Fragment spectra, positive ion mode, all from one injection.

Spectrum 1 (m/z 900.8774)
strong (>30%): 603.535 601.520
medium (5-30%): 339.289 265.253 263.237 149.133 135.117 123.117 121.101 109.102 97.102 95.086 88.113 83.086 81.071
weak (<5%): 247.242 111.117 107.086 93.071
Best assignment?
Fragments with one fitting formula: 109.102 C8H13+, 95.086 C7H11+, 88.113 C5H14N+, 83.086 C6H11+, 81.071 C6H9+. No confident formula. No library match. The spectrum may be mixed. Elutes at 979 s. CE 25.

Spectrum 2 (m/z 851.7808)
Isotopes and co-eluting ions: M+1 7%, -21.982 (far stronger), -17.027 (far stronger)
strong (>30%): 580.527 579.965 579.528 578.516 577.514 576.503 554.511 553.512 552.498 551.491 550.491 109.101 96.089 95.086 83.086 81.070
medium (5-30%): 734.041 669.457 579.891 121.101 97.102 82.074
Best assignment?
Composition C52H103N2O6+; not identified further. Another ion of the same compound would help confirm this. Elutes at 981 s. CE 25.

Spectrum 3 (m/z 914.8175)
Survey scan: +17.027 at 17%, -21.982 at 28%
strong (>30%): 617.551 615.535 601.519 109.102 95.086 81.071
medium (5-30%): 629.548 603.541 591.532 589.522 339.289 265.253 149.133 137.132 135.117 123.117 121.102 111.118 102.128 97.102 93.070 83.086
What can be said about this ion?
Composition C58H108NO6+; not identified further. Class: Glycerolipids. Elutes at 989 s. CE 25.

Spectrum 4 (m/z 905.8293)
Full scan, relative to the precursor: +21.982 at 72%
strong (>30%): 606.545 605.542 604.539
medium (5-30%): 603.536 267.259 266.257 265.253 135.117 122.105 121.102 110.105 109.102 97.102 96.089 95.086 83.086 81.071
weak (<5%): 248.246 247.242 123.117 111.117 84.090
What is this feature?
Fragments with one fitting formula: 109.102 C8H13+, 97.102 C7H13+, 95.086 C7H11+, 83.086 C6H11+, 81.071 C6H9+. No confident formula. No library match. Elutes at 995 s. CE 25.

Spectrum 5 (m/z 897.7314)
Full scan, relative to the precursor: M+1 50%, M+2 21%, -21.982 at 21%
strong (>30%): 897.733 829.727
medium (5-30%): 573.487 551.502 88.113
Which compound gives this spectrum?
Composition C55H102KO6+; not identified further. Another ion of the same compound would help confirm this. Elutes at 996 s. CE 25.

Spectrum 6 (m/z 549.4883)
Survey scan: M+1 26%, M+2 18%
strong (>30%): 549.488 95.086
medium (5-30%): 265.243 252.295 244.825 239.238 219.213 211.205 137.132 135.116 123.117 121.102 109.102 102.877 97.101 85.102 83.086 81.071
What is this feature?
Fragments: 95.086 C7H11+, 81.071 C6H9+. Likely formula C35H66O5 ([M+H-H2O]+, ion C35H65O4+). Class: Glycerolipids. Elutes at 999 s. CE 25.

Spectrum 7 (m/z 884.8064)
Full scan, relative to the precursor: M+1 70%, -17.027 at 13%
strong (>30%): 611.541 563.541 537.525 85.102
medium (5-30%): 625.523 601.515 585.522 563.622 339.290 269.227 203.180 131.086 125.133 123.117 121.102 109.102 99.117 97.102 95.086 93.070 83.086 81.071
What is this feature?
Peaks explained: 97.102 C7H13+, 85.102 C6H13+. Best ion formula, uncertain: C57H106NO5+. Elutes at 1000 s. CE 25.

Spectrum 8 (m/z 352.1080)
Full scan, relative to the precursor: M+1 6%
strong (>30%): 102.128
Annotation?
Fragments with one fitting formula: 102.128 C6H16N+. Ranked ion formulas (unconfirmed): C9H22NO13+ 0.08. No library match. Elutes at 1004 s. CE 25.

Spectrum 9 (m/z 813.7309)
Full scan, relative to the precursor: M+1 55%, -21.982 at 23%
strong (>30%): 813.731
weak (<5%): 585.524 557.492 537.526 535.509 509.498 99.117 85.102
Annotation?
Best ion formula, uncertain: C51H98NaO5+. Elutes at 1005 s. CE 25.

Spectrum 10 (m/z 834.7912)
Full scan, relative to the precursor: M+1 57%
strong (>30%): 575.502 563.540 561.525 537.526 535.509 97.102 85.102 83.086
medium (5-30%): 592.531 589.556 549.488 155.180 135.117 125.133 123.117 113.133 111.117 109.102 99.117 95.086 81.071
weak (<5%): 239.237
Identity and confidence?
Composition C53H104NO5+; not identified further. Elutes at 1005 s. CE 25.

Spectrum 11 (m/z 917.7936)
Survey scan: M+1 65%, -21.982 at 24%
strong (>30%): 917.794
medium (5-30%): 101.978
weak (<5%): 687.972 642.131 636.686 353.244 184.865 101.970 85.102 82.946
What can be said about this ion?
Composition C59H106NaO5+; not identified further. Another ion of the same compound would help confirm this. Elutes at 1016 s. CE 25.

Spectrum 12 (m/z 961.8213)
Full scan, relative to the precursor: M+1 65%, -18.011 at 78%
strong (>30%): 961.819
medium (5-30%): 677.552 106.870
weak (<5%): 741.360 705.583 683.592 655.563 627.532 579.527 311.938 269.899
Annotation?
Composition C61H110NaO6+; not identified further. Another ion of the same compound would help confirm this. Elutes at 1016 s. CE 25.

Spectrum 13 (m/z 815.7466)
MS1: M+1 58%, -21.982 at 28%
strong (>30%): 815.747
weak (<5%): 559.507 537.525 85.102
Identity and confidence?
Best ion formula, uncertain: C51H100NaO5+. Elutes at 1020 s. CE 25.

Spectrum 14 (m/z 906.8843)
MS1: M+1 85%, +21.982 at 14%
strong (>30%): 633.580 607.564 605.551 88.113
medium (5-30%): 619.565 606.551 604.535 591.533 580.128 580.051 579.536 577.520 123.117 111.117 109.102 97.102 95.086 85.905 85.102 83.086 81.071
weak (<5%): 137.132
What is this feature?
Fragments with one fitting formula: 109.102 C8H13+, 97.102 C7H13+, 95.086 C7H11+, 88.113 C5H14N+, 83.086 C6H11+. No confident formula. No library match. Elutes at 1021 s. CE 25.

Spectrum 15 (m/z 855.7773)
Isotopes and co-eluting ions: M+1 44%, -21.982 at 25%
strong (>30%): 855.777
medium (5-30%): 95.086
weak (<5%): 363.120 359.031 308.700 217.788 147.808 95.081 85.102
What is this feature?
Composition C54H104NaO5+; not identified further. Another ion of the same compound would help confirm this. Elutes at 1029 s. CE 25.

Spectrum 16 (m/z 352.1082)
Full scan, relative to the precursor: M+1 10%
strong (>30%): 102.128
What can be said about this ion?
Fragments with one fitting formula: 102.128 C6H16N+. Ranked ion formulas (unconfirmed): C9H22NO13+ 0.22. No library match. Elutes at 1037 s. CE 25.

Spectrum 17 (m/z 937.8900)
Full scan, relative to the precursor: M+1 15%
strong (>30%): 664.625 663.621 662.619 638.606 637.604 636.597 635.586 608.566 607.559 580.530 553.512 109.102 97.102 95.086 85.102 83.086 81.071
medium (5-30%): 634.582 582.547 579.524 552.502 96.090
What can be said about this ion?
Composition C58H117N2O6+; not identified further. Another ion of the same compound would help confirm this. Elutes at 1038 s. CE 25.

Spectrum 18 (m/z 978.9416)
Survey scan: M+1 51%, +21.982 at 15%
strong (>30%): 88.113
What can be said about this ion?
Best ion formula, uncertain: C62H124NO6+. Elutes at 1040 s. CE 25.

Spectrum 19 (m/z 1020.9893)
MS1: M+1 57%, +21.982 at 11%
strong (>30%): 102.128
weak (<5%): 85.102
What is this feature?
Best ion formula, uncertain: C65H130NO6+. Class: Glycerolipids. Elutes at 1051 s. CE 25.

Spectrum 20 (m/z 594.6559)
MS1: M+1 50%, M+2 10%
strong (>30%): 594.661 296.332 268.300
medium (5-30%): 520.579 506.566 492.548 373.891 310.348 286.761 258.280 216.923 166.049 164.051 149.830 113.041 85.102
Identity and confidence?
Peaks explained: 310.348 C21H44N+, 258.280 C16H36NO+, 85.102 C6H13+. Best ion formula, uncertain: C40H84NO+. Elutes at 1056 s. CE 25.

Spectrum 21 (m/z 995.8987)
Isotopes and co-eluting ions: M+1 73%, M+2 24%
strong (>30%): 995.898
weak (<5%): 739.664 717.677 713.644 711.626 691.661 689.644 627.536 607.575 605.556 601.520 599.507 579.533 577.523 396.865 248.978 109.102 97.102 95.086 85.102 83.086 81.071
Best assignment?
Peaks explained: 689.644 C43H86NaO4+, 627.536 C39H72NaO4+, 601.520 C37H70NaO4+, 579.533 C35H72NaO4+. Composition C63H120NaO6+; not identified further. Class: Glycerolipids. Elutes at 1059 s. CE 25.

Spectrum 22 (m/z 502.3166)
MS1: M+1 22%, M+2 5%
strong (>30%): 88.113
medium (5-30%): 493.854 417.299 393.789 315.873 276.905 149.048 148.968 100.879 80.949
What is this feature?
Fragments with one fitting formula: 88.113 C5H14N+. Ranked ion formulas (unconfirmed): C29H44NO6+ 0.15. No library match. Elutes at 1061 s. CE 25.

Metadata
Organism or sample type: Homo sapiens
MS platform: Thermo Q Exactive Orbitrap
This injection: blank or medium control
Extract: methanol-chloroform lipid extraction
Strain: RCC4
Medium: DMEM with 10% fetal bovine serum
Genotype: control shRNA (shNC)
Method: positive ion mode
Material: renal cancer cells
Dataset: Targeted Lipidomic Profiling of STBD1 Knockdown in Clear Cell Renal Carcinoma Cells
